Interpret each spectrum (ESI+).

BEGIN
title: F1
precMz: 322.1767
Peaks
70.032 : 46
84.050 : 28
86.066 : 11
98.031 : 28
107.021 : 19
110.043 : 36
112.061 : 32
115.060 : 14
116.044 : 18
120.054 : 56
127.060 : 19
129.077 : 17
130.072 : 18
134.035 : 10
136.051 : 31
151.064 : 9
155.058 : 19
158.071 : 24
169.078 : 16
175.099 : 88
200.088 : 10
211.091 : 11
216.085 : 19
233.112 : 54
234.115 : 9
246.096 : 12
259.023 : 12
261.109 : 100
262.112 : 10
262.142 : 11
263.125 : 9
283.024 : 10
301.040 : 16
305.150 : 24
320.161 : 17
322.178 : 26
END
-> Mass differences fit NH3 to 305.150. Small ions: 158.071 C9H8N3+. RT = 31 s

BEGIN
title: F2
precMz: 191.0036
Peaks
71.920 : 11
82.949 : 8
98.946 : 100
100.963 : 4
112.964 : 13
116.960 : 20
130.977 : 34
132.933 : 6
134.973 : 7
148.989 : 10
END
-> Reads as inorganic or metal-containing ion. (p = 0.80). RT = 12 s

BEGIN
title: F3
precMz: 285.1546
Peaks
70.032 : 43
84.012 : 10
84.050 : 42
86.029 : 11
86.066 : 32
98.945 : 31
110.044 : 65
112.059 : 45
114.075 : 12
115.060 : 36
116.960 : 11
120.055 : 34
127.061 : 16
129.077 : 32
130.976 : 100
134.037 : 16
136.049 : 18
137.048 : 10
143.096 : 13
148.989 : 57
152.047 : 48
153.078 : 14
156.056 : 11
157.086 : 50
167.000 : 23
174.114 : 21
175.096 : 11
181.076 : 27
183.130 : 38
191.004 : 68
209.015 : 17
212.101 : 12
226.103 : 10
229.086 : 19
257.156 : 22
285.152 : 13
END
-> Unknown. RT = 35 s

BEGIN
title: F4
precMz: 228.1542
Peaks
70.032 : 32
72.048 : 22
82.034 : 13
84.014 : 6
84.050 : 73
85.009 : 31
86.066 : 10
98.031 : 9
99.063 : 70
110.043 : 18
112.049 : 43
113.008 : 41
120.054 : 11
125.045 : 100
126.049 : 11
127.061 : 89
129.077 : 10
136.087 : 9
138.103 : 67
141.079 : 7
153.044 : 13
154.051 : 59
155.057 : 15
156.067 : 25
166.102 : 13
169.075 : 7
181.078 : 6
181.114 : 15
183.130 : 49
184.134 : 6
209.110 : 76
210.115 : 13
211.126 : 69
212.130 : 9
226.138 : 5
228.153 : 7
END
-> Mass differences fit NH3 to 211.126. RT = 25 s

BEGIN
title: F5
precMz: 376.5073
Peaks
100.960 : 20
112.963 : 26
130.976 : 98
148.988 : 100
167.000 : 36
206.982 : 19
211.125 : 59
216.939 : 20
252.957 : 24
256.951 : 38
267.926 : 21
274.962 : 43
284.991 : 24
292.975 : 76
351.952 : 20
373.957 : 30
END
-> Reads as inorganic or metal-containing ion. (p = 0.80). RT = 3 s

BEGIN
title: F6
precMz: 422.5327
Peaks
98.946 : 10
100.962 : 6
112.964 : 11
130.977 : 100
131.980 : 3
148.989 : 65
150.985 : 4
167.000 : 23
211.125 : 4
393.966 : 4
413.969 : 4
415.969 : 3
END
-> Reads as inorganic or metal-containing ion. (p = 0.80). RT = 1 s

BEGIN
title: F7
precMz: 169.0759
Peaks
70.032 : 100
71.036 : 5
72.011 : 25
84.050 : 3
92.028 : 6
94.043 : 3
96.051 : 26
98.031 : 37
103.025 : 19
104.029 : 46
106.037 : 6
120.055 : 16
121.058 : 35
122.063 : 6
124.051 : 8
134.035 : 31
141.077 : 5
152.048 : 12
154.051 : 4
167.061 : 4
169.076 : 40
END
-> Mass differences fit NH3 to 152.048. RT = 32 s

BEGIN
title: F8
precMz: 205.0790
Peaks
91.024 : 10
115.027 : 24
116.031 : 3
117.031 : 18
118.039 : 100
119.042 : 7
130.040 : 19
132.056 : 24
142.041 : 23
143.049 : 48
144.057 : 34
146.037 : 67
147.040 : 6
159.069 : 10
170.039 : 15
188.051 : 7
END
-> No confident match or formula. RT = 39 s

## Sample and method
Organism listed for the study: Skin microbe isolates
Acquired on: impact HD
Setting: human skin isolate
Extract: SPE HLB, 100% MeOH elution
Material: culture extract of skin isolate
Medium: TSB
Study: Human Skin Microbiome Isolates
Keywords: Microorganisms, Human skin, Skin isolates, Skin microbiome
